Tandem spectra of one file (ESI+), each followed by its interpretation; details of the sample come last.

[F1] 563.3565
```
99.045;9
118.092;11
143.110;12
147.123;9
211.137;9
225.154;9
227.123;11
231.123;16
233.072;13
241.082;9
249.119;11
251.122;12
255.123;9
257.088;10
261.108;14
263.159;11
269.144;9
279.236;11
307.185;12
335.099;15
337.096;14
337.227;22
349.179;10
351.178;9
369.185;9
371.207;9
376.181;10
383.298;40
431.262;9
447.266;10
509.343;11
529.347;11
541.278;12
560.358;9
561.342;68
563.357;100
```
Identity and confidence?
Best ion formula, uncertain: C30H52NaO8+. This ion alone may not settle the call. Retention time: 5.0 min.

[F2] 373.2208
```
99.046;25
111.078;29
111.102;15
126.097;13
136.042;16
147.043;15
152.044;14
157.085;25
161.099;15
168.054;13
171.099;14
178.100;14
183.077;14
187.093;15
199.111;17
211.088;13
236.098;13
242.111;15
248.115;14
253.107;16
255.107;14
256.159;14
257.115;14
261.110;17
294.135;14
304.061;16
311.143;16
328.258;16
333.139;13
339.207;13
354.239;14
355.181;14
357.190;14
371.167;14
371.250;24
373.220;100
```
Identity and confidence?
Best ion formula, uncertain: C19H33O7+. This ion alone may not settle the call. Some main peaks are unassigned, so the spectrum may be mixed. Retention time: 4.0 min.

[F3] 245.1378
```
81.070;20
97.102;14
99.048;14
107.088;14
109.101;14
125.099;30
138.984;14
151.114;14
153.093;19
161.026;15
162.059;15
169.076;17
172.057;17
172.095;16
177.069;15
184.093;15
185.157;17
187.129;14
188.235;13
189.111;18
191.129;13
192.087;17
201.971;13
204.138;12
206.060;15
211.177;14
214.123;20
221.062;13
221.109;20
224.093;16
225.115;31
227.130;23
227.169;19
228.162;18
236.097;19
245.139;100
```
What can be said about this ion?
Best ion formula, uncertain: C12H21O5+. Possibly formed in the source. Some main peaks are unassigned, so the spectrum may be mixed. Retention time: 4.4 min.

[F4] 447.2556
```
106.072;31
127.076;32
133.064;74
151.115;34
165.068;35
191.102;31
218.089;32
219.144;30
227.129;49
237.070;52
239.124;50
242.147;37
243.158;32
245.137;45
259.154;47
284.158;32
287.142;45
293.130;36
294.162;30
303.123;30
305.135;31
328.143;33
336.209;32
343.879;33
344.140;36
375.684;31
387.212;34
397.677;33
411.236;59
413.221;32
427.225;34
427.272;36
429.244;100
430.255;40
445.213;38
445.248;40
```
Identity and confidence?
Best ion formula, uncertain: C22H39O9+. A better scan would help confirm this. Some main peaks are unassigned, so the spectrum may be mixed. Retention time: 4.6 min.

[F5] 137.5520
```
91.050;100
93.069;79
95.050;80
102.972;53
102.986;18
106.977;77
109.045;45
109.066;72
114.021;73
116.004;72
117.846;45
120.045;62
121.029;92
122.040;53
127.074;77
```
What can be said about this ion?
No confident match or formula. Retention time: 1.9 min.

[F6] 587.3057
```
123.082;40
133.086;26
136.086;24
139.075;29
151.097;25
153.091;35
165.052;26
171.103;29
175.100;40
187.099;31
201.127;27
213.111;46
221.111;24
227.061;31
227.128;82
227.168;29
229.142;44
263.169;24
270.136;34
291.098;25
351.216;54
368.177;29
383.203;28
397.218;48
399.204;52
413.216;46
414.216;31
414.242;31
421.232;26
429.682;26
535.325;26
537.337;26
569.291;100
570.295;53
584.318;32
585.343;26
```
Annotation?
Precursor loses H2O to 569.291. Small ions: 123.082 C8H11O+. Retention time: 5.0 min.

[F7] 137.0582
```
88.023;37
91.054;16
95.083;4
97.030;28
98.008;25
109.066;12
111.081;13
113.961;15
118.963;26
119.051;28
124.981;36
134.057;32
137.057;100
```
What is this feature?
Precursor loses CH2O2 to 91.054. Retention time: 1.3 min.

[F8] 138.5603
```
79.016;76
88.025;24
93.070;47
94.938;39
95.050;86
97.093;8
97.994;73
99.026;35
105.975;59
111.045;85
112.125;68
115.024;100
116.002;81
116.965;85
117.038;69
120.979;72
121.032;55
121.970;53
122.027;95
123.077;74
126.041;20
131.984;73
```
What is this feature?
Unknown. Retention time: 1.5 min.

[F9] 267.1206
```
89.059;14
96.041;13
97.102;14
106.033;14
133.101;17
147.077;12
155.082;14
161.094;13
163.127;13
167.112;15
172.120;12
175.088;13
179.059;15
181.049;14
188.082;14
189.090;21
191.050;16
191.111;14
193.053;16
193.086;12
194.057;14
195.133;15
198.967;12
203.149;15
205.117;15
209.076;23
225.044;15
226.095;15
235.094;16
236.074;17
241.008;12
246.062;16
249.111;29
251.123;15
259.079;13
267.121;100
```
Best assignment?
Best ion formula, uncertain: C14H19O5+. A better scan would help confirm this. Some main peaks are unassigned, so the spectrum may be mixed. Retention time: 2.4 min.

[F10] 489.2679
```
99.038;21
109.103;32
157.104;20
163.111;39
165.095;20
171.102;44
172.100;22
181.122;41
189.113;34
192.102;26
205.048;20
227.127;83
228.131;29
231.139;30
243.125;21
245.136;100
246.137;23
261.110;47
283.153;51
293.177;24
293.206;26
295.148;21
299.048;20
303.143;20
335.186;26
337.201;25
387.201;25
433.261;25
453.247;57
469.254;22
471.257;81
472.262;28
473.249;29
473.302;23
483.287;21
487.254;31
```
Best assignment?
Possibly a dimer of the ion at 245.136. Precursor loses H2O to 471.257, 2 H2O to 453.247. Formula candidates: C23H38N4NaO6+ 0.11. Retention time: 4.6 min.

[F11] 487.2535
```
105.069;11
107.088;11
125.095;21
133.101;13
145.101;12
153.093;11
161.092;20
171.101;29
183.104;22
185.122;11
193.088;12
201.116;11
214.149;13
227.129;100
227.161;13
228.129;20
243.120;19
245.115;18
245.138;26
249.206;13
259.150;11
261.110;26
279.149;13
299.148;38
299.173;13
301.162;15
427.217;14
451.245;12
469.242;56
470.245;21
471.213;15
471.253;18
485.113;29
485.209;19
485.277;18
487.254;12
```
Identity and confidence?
Precursor loses H2O to 469.242. Formula candidates: C26H33F2N4O3+ 0.11. Retention time: 4.7 min.

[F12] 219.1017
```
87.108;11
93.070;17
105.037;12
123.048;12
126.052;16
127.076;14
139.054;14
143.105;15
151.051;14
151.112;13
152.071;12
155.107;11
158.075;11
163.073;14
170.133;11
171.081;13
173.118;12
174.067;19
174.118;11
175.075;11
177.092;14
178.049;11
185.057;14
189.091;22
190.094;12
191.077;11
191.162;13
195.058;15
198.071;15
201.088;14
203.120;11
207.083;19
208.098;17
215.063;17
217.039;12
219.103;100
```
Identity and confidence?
Best ion formula, uncertain: C13H15O3+. Some main peaks are unassigned, so the spectrum may be mixed. Retention time: 3.0 min.

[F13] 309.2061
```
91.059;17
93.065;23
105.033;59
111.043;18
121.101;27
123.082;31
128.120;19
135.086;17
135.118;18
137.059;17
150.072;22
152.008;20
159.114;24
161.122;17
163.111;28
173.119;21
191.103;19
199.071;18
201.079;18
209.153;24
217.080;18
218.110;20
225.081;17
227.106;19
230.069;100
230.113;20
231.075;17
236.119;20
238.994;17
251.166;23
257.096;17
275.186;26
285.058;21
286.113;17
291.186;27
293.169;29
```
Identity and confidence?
Best ion formula, uncertain: C18H29O4+. Some main peaks are unassigned, so the spectrum may be mixed. Retention time: 3.4 min.

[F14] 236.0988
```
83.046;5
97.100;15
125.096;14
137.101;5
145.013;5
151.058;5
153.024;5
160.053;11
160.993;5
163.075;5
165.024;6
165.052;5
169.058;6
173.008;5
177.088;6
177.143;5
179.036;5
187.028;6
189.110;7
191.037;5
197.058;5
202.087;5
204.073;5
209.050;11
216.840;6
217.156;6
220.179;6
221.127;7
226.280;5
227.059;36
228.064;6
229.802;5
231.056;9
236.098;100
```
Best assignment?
Precursor loses CH4O to 204.073. Retention time: 4.4 min.

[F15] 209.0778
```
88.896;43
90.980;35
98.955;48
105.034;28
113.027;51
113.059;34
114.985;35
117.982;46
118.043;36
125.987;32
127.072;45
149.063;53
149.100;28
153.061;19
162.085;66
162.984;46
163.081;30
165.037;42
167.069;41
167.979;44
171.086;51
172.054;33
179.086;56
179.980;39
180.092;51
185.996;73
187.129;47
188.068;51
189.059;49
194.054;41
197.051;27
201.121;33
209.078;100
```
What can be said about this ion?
Best ion formula, uncertain: C9H14NaO4+. This ion alone may not settle the call. Some main peaks are unassigned, so the spectrum may be mixed. Retention time: 1.2 min.

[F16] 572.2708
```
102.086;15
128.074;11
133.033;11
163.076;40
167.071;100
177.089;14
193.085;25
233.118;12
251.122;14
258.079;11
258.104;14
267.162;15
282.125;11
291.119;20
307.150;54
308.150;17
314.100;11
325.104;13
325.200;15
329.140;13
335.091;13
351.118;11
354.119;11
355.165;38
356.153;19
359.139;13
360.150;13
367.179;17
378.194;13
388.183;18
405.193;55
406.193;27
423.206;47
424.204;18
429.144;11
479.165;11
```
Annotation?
Best ion formula, uncertain: C27H42NO12+. Confidence 0.78. Retention time: 3.1 min.
Annotated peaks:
- 405.193 = C22H29O7+ loss of C5H13NO5
- 388.183 = C14H30NO11+ loss of C13H12O
- 378.194 = C20H28NO6+ loss of C7H14O6
- 367.179 = C19H27O7+
- 360.150 = C12H26NO11+
- 356.153 = C13H26NO10+
- 354.119 = C16H20NO8+
- 325.200 = C18H29O5+
- 308.150 = C16H22NO5+
- 307.150 = C24H19+
- 291.119 = C23H15+
- 258.079 = C14H12NO4+
- 233.118 = C14H17O3+
- 193.085 = C11H13O3+
- 177.089 = C11H13O2+
- 167.071 = C9H11O3+
- 163.076 = C10H11O2+

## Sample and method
Species: Homo sapiens
Mass spectrometer: maXis (Bruker Daltonics maXis series)
Preparation in this study: Stool swab extraction in 96-well plates; C18 reversed-phase LC-MS/MS, positive mode, maXis QTOF.
Material: human stool
Study: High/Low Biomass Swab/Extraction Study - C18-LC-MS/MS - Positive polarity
Tags: HighBiomass, LowBiomass
